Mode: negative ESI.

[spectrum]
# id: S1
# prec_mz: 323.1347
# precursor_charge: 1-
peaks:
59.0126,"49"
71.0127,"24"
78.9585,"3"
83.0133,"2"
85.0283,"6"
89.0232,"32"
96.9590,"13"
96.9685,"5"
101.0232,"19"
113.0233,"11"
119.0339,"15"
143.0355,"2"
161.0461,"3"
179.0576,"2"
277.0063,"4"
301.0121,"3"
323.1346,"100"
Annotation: No confident match or formula. The spectrum may be mixed. RT = 5.2 min Collision energy 40.

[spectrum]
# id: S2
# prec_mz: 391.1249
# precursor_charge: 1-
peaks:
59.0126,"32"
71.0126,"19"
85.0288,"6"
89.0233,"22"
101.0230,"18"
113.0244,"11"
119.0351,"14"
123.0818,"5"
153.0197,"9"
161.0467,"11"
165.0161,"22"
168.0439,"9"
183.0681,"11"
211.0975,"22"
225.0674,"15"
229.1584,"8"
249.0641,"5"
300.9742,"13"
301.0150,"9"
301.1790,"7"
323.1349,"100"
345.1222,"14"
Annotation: The ion is C16H23O11-. RT = 5.2 min Collision energy 40.

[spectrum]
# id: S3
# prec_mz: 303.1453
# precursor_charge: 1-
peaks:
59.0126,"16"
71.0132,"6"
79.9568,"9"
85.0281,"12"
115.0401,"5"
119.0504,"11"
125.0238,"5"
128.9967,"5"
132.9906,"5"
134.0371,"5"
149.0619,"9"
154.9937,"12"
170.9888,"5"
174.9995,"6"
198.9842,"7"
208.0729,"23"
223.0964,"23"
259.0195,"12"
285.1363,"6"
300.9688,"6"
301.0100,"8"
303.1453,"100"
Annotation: Ion formula probably C15H19N4O3-. A better scan would help confirm this. The spectrum may be mixed. RT = 5.2 min Collision energy 40.

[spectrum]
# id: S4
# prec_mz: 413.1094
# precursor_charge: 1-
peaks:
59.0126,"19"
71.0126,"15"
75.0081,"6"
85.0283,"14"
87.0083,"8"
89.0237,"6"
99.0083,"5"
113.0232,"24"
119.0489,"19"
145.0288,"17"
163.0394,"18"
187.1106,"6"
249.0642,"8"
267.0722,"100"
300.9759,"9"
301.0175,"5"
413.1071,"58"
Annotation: The ion is C18H21O11-. Confidence 1.00. RT = 5.2 min Collision energy 40.

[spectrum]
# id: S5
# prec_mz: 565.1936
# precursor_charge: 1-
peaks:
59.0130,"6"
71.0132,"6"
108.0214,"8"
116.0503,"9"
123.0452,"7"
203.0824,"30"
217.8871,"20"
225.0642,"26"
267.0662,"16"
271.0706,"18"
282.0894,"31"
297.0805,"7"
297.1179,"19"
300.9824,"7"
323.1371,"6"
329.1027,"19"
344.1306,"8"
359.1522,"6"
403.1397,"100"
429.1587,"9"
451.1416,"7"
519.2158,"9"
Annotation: The ion is C27H33O13-. A better scan would help confirm this. RT = 5.2 min Collision energy 40.

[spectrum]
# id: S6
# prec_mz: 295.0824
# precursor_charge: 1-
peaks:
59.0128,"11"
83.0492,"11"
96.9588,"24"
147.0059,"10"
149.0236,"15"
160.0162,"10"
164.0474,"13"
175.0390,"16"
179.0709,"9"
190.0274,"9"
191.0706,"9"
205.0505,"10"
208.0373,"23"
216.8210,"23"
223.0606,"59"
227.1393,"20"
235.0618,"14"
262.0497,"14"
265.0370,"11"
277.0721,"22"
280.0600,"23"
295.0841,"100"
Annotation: No confident match or formula. The spectrum may be mixed. RT = 5.2 min Collision energy 40.

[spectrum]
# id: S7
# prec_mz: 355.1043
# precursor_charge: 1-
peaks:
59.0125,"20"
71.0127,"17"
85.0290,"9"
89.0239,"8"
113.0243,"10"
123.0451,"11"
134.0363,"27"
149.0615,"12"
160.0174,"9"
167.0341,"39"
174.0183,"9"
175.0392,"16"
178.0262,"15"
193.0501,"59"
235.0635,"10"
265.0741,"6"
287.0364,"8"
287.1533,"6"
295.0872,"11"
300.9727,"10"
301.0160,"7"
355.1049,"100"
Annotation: Losses from the precursor: C6H10O5 to 193.0501, C6H12O6 to 175.0392. RT = 5.2 min Collision energy 40.

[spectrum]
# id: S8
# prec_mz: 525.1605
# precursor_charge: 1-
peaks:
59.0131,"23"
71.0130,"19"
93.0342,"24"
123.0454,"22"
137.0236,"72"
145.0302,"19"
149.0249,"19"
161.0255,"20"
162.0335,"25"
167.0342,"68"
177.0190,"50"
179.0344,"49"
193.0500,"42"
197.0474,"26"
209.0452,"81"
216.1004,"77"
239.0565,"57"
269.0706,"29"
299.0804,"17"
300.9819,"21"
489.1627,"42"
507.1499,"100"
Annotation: The ion is C24H29O13-. RT = 5.2 min Collision energy 40.

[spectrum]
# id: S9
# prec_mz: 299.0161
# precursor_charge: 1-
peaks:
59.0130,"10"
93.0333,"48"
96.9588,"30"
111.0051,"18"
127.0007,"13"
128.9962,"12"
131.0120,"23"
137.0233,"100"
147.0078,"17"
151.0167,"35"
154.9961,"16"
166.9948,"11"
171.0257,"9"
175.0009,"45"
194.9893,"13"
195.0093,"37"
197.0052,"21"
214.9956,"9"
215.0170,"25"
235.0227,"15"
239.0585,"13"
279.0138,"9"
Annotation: Not annotated. RT = 5.3 min Collision energy 40.

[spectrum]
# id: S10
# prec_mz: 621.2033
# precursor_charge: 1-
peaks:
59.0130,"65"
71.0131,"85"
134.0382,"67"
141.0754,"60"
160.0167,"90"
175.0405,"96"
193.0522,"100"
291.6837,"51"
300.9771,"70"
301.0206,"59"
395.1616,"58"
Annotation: C26H37O17-; most likely C26H38O17 as [M-H]-. No structure assigned. RT = 5.3 min Collision energy 40.

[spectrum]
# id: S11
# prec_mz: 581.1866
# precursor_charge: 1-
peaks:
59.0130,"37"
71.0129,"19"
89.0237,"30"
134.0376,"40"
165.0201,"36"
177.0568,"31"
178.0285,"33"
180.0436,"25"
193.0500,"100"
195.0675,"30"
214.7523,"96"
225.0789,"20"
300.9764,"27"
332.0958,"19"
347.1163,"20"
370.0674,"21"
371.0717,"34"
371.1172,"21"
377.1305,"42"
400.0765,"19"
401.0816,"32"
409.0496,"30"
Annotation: The ion is C27H33O14-. A better scan would help confirm this. RT = 5.3 min Collision energy 40.

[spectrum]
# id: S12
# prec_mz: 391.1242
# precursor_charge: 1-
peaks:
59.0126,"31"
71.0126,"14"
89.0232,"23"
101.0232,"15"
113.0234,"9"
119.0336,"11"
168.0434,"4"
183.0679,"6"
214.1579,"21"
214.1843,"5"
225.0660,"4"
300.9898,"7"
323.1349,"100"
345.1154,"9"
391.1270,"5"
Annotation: The ion is C16H23O11-. RT = 5.3 min Collision energy 40.

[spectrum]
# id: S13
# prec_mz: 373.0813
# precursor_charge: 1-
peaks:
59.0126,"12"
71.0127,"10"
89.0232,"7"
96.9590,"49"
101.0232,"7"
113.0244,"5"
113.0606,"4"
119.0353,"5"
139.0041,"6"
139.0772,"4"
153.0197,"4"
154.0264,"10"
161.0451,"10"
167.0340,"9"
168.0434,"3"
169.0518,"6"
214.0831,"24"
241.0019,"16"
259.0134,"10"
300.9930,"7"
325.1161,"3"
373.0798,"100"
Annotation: Ion formula probably C12H21O11S-. Confidence 0.55. The spectrum may be mixed. RT = 5.3 min Collision energy 40.

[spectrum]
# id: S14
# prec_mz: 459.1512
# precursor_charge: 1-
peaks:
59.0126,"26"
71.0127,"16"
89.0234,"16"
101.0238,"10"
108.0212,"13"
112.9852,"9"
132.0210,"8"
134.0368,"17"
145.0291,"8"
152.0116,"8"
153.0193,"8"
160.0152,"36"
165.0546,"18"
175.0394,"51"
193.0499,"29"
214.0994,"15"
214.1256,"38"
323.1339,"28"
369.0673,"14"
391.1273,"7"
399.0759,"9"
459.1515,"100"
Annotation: No confident match or formula. The spectrum may be mixed. RT = 5.3 min Collision energy 40.

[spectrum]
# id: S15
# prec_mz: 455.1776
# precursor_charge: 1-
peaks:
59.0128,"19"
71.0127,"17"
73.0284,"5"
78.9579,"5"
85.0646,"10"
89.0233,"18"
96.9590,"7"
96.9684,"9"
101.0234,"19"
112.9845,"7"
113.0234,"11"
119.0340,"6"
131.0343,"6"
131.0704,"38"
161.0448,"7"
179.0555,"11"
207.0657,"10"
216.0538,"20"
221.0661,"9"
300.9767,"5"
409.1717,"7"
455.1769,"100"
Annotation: Losses from the precursor: C12H20O10 to 131.0704. RT = 5.3 min Collision energy 40.

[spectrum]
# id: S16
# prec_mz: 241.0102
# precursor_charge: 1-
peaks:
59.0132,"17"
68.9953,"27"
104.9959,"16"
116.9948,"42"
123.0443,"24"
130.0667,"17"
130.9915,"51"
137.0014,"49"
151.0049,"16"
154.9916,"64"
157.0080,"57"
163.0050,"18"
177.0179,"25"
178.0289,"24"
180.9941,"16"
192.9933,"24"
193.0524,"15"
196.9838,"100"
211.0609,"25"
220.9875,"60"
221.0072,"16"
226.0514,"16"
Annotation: Unassigned. The spectrum may be mixed. RT = 5.3 min Collision energy 40.

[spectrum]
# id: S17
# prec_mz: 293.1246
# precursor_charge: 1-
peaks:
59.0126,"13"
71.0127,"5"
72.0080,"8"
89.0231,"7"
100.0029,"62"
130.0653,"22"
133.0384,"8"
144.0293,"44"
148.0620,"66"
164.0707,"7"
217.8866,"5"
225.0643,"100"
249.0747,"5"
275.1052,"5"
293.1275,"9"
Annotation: The ion is C12H21O8-. A better scan would help confirm this. Some main peaks are unassigned, so the spectrum may be mixed. The spectrum may be mixed. RT = 5.3 min Collision energy 40.

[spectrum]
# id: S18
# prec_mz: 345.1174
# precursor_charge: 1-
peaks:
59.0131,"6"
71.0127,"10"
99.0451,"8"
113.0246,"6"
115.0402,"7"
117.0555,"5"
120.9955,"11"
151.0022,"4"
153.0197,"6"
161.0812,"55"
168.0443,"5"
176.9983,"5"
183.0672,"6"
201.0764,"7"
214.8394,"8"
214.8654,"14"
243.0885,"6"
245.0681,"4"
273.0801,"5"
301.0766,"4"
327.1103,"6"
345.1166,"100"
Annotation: No annotation. RT = 5.3 min Collision energy 40.

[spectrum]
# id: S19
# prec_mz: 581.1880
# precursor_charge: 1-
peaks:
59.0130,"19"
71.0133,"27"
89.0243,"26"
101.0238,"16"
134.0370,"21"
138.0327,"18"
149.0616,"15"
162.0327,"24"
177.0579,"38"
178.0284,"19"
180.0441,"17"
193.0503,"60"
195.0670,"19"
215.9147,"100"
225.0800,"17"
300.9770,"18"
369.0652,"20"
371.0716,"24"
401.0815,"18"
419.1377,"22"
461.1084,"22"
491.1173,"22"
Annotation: The ion is C27H33O14-. Another ion of the same compound would help confirm this. The spectrum may be mixed. RT = 5.3 min Collision energy 40.

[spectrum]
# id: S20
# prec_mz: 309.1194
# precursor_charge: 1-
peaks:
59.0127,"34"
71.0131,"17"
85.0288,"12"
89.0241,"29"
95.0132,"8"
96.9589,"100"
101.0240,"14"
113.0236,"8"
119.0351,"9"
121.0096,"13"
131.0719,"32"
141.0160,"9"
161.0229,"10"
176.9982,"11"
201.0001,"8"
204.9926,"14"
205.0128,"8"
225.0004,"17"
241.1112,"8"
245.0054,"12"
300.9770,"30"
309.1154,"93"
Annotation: Ion formula probably C12H21O9-. RT = 5.3 min Collision energy 40.

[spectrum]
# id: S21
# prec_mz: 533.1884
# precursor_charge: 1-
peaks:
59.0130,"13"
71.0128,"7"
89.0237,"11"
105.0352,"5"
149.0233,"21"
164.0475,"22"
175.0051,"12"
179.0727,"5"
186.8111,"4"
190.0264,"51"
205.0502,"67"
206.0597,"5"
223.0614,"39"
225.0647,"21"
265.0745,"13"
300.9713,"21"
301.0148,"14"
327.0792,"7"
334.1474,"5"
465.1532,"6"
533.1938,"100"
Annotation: Unknown. RT = 5.3 min Collision energy 40.

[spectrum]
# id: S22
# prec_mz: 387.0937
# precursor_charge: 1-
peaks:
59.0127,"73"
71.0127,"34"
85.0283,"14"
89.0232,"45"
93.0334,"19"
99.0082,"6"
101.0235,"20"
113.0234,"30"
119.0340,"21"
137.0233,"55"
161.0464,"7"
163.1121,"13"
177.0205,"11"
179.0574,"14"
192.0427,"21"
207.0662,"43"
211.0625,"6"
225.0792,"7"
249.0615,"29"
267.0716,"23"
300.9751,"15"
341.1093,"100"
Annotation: Unknown. The spectrum may be mixed. RT = 5.3 min Collision energy 40.

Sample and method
Source: Triticum aestivum
Instrument: Thermo Q Exactive HF-X Orbitrap
Sample metadata: method: negative polarity, C18; extract: 80% methanol; strain: Zhoumai 22; material: grain; chromatography: Reversed phase; Thermo Hypersil GOLD C18 (100 x 2.1mm, 1.9um); sample source: wheat grains
Study: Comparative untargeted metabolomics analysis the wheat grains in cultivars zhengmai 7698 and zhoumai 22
